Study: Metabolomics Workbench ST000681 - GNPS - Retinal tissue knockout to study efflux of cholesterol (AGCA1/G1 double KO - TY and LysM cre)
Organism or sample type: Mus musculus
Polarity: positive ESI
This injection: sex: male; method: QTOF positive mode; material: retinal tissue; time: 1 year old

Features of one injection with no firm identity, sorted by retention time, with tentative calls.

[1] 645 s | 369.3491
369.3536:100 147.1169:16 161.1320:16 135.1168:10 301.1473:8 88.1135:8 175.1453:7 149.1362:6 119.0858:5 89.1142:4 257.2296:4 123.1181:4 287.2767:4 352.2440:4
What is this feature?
Ion formula probably C27H45+.

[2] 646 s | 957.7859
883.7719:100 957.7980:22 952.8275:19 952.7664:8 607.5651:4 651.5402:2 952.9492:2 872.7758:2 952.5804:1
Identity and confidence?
Ion formula probably C61H106NaO6+. Another ion of the same compound would help confirm this.

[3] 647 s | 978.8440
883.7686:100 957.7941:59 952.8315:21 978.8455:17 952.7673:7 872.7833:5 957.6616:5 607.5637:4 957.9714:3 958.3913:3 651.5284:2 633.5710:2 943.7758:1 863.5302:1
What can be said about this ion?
Ion formula probably C63H112NO6+. Class: Glycerolipids.
Fragment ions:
- 872.7833 = C59H102NO3+
- 883.7686 = C56H101NO6+•
- 952.8315 = C61H110NO6+ (loss of C2H2)
- 978.8455 = C63H112NO6+ (precursor)

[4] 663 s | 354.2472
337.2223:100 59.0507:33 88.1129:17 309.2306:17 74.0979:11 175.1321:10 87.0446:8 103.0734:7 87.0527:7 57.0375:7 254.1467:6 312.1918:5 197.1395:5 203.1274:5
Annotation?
Ion formula probably C16H36NO7+. The call may need more than this one scan.
Fragment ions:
- 87.0446 = C4H7O2+
- 175.1321 = C9H19O3+
- 337.2223 = C16H33O7+ (loss of NH3)

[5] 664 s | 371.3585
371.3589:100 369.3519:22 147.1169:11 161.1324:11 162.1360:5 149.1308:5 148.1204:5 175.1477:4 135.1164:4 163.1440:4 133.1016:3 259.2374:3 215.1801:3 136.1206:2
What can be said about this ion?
By mass alone: 163.1440 C7H19N2O2+, 161.1324 C12H17+, 147.1169 C11H15+, 133.1016 C10H13+. Formula: undetermined. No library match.

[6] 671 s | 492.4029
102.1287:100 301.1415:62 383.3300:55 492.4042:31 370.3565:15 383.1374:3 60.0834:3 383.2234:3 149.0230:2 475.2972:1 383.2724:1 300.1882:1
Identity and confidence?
Ion formula probably C30H54NO4+.
Fragment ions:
- 383.3300 = C27H43O+
- 492.4042 = C30H54NO4+ (precursor)

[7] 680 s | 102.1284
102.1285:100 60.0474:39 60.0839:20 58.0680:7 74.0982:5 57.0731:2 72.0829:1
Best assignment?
Ion formula probably C6H16N+.

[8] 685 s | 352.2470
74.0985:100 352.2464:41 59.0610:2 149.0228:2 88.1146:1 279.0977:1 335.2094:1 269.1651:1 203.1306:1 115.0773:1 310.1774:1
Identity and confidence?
Ion formula probably C20H34NO4+. The call may need more than this one scan.

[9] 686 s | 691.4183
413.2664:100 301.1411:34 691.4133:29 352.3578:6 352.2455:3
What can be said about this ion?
Ion formula probably C40H60NaO8+. This scan alone may not settle the call.
Fragment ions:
- 301.1411 = C16H22NaO4+
- 413.2664 = C24H38NaO4+
- 691.4133 = C40H60NaO8+ (precursor)

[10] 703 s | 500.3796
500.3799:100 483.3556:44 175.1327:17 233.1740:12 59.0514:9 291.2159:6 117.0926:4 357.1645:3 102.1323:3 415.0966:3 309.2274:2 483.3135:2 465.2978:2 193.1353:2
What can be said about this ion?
Tentatively PPG (8), CC(O)COC(C)COC(C)COC(C)COC(C)COC(C)COC(C)COC(C)CO or a related isomer (C24H50O9, [M+NH4]+).
Candidates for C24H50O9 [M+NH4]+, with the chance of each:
- PPG (8), CC(O)COC(C)COC(C)COC(C)COC(C)COC(C)COC(C)COC(C)CO 9%
- CC(O)COC(C)COC(C)COC(C)COCC(C)OCC(C)OCC(C)OCC(C)O 7%
- OCCCOCCCOCCCOCCCOCCCOCCCOCCCOCCCO 6%
- none of these 78%
Fragment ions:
- 175.1327 = C9H19O3+
- 233.1740 = C12H25O4+
- 309.2274 = C15H33O6+
- 483.3556 = C24H51O9+ (loss of NH3)
- 500.3799 = C24H54NO9+ (precursor)

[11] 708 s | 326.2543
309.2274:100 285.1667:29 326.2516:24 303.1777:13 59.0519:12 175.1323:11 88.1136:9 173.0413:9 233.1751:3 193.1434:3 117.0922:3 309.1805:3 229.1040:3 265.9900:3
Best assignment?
Ion C15H36NO6+, likely [M+NH4]+ of C15H32O6; structure open.
Candidates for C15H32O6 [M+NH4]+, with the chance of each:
- OCCCOCCCOCCCOCCCOCCCO 27%
- PPG (5), CC(O)COC(C)COC(C)COC(C)COC(C)CO 10%
- CC(O)COCC(C)OC(C)COCC(C)OC(C)CO 7%
- none of these 56%
Fragment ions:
- 175.1323 = C9H19O3+
- 309.2274 = C15H33O6+ (loss of NH3)
- 326.2516 = C15H36NO6+ (precursor)

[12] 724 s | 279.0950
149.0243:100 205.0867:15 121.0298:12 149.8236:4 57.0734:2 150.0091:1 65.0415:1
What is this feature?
Ranked ion formulas (unconfirmed): C13H15N2O5+ (74% of fragment height). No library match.

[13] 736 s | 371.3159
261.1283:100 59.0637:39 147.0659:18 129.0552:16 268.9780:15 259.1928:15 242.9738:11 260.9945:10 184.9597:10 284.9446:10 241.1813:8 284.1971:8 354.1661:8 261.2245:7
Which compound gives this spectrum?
Ion formula probably C22H43O4+. The call may need more than this one scan.

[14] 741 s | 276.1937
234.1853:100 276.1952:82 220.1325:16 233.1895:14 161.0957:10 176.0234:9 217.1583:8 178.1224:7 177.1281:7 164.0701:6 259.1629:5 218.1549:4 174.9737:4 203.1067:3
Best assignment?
Ion C17H26NO2+, likely [M+H]+ of C17H25NO2; structure open.
Fragment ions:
- 161.0957 = C11H13O+
- 164.0701 = C9H10NO2+
- 177.1281 = C12H17O+ (loss of C5H9NO)
- 178.1224 = C11H16NO+ (loss of C6H10O)
- 217.1583 = C15H21O+ (loss of C2H5NO)
- 218.1549 = C14H20NO+ (loss of C3H6O)
- 220.1325 = C13H18NO2+ (loss of C4H8)
- 233.1895 = C16H25O+ (loss of HNCO)
- 234.1853 = C15H24NO+ (loss of C2H2O)
- 276.1952 = C17H26NO2+ (precursor)

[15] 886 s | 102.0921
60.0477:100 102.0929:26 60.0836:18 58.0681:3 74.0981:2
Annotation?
Ion formula probably C5H12NO+. Some main peaks are unassigned, so the spectrum may be mixed.
